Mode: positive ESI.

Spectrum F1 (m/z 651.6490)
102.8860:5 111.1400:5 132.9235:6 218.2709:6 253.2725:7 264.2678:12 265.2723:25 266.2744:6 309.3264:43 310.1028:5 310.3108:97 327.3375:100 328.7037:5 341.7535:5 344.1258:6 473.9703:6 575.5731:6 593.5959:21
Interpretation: Reads as inorganic or metal-containing ion. A better scan would help confirm this. Retention 3766 s.

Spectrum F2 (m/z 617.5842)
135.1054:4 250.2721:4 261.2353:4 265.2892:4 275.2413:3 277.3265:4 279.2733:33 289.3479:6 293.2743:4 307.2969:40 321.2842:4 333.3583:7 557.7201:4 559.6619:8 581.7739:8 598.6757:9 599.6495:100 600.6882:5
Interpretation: Tentative composition C41H77O3+. A better scan would help confirm this. Retention 3783 s.

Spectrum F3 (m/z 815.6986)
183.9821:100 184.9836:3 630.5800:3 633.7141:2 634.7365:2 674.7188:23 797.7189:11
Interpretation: Tentative composition C47H96N2O6P+. Some main peaks are unassigned, so the spectrum may be mixed. Retention 3768 s.

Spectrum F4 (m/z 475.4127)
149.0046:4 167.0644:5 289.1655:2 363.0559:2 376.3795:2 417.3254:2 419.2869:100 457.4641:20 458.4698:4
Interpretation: Tentative composition C31H55O3+. A better scan would help confirm this. Some main peaks are unassigned, so the spectrum may be mixed. Retention 3740 s.

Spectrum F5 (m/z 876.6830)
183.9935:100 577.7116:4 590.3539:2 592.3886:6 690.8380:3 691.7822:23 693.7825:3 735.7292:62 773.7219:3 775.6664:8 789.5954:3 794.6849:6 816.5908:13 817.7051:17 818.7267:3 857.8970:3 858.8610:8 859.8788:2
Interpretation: Tentative composition C52H95NO7P+. A better scan would help confirm this. Retention 3748 s.

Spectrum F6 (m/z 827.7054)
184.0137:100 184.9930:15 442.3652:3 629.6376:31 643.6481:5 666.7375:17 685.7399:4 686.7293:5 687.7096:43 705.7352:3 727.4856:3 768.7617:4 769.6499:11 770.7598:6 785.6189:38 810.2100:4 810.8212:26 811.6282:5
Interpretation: Tentative composition C48H95N2O8+. This ion alone may not settle the call. Retention 3751 s.

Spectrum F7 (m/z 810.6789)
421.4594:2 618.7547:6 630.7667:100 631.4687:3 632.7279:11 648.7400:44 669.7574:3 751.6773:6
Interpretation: Composition C48H92NO8+; not identified further. A better scan would help confirm this. Some main peaks are unassigned, so the spectrum may be mixed. Retention 3761 s.

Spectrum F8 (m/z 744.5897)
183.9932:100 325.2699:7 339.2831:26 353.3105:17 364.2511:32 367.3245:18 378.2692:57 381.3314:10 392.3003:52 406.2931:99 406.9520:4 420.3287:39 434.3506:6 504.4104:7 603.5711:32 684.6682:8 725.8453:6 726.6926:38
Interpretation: Tentative composition C42H83NO7P+. A better scan would help confirm this. Retention 3739 s.

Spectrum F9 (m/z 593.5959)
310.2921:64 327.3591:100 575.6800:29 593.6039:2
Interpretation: Tentative composition C38H77N2O2+. A better scan would help confirm this. Retention 3762 s.

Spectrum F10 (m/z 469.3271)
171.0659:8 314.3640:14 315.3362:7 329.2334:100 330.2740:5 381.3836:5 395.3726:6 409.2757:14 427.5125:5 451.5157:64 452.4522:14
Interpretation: Tentative composition C28H46NaO4+. A better scan would help confirm this. Retention 3749 s.

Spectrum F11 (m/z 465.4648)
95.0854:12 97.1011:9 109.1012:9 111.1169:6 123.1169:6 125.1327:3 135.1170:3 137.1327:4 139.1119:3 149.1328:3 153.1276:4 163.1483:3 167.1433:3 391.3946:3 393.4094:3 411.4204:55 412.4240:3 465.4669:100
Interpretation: Tentative composition C31H61O2+. This ion alone may not settle the call. Retention 3764 s.
Peak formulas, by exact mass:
  m/z 95.0854 C7H11+
  m/z 97.1011 C7H13+
  m/z 109.1012 C8H13+
  m/z 111.1169 C8H15+
  m/z 123.1169 C9H15+
  m/z 125.1327 C9H17+
  m/z 135.1170 C10H15+
  m/z 137.1327 C10H17+
  m/z 139.1119 C9H15O+
  m/z 149.1328 C11H17+
  m/z 153.1276 C10H17O+
  m/z 163.1483 C12H19+
  m/z 167.1433 C11H19O+
  m/z 391.3946 C27H51O+ (loss of C4H10O)
  m/z 393.4094 C27H53O+ (loss of C4H8O)
  m/z 411.4204 C27H55O2+ (loss of C4H6)
  m/z 465.4669 precursor

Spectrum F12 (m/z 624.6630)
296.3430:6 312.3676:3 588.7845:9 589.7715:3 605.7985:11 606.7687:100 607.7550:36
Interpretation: Composition C41H86NO2+; not identified further. A better scan would help confirm this. Retention 3753 s.

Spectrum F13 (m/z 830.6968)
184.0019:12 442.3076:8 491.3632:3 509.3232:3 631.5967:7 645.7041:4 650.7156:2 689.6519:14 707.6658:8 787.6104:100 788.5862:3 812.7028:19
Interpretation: Composition C48H97NO7P+; not identified further. A better scan would help confirm this. Some main peaks are unassigned, so the spectrum may be mixed. Retention 3768 s.

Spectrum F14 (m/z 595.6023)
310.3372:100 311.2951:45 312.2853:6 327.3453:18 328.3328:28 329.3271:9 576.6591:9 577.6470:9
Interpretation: Tentative composition C38H77N2O2+. The selected precursor is its M+2 isotope peak. Retention 3770 s.

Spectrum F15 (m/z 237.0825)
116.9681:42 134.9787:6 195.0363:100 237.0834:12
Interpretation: Likely calcium adduct ion: CaC8H21O3S+. Retention 3788 s.

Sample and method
Sample origin: Homo sapiens
Acquired on: LTQ Orbitrap Velos
Treatment: MERS-CoV expressing RFP infection
Method: lipidomics, positive mode
Material: Calu-3 2B4 cells
Time: 12 hours
Project: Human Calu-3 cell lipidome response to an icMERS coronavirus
